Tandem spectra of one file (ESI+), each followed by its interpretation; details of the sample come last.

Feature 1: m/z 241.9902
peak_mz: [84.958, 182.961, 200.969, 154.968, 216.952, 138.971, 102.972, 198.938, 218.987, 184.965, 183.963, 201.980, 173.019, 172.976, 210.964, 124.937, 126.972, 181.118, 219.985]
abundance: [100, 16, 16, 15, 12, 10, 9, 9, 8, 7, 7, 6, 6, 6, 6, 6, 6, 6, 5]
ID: Reads as inorganic or metal-containing ion. Retention 42 s.

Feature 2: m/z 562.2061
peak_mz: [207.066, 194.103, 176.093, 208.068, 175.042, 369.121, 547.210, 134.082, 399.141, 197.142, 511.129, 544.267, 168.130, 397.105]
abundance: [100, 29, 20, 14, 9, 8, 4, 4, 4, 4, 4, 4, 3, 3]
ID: Ion formula probably C24H36NO14+. A better scan would help confirm this. Retention 272 s.

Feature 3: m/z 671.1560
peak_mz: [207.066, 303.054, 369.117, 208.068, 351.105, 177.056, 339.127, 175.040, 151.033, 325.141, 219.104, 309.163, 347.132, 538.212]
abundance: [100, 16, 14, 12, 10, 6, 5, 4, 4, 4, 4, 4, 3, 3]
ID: Likely formula C32H30O16 ([M+H]+, ion C32H31O16+). A better scan would help confirm this. Retention 460 s.
Chance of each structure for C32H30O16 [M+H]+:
  COc1cc(C=CC(=O)OCC2OC(Oc3c(-c4ccc(O)c(O)c4)oc4cc(O)cc(O)c4c3=O)C(O)C(O)C2O)cc(OC)c1O 0.20
  COc1cc(C=CC(=O)OCC2OC(Oc3cc(O)c4c(=O)c(O)c(-c5ccc(O)c(O)c5)oc4c3)C(O)C(O)C2O)cc(OC)c1O (in silico) 0.05
  COc1cc(C=CC(=O)OCC2OC(Oc3cc4oc(-c5ccc(O)c(O)c5)cc(=O)c4c(O)c3O)C(O)C(O)C2O)cc(OC)c1O (in silico) 0.03
  not listed 0.72

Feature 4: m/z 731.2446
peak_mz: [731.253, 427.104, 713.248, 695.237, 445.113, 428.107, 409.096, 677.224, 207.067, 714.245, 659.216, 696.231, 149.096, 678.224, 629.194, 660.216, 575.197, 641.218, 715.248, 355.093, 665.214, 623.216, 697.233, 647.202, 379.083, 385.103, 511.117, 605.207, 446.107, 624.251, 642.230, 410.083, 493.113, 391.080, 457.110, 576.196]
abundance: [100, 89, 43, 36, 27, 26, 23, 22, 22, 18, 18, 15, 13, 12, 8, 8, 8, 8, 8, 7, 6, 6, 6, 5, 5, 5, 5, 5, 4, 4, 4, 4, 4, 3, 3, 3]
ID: Ion formula probably C36H43O16+. Retention 483 s.

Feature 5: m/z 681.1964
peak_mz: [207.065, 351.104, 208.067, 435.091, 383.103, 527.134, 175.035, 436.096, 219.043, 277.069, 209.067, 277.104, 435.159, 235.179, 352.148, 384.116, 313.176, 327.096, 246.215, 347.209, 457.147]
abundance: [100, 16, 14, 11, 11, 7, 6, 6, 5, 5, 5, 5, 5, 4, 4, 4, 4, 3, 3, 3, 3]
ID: Ion formula probably C31H37O17+. A better scan would help confirm this. Retention 491 s.

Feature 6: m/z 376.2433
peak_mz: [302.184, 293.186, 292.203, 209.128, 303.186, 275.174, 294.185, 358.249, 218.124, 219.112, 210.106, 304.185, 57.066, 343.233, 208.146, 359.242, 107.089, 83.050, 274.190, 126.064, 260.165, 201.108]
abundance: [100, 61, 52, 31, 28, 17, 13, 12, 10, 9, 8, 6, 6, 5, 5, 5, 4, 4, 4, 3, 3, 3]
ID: Ion formula probably C22H34NO4+. A better scan would help confirm this. Retention 774 s.

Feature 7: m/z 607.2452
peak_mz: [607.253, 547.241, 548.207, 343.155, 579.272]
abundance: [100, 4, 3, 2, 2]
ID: Ion formula probably C32H40NaO10+. A better scan would help confirm this. Retention 1151 s.

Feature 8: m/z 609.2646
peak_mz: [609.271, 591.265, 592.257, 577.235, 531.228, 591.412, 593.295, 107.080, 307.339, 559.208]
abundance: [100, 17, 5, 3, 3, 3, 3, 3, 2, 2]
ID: Ion formula probably C32H42NaO10+. A better scan would help confirm this. Retention 1242 s.

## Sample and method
Source: Eremophila campanulata
Acquired on: micrOTOF-Q II
Phylogenetic clade: h10
Material: leaf extract
Setting: eremean
Title: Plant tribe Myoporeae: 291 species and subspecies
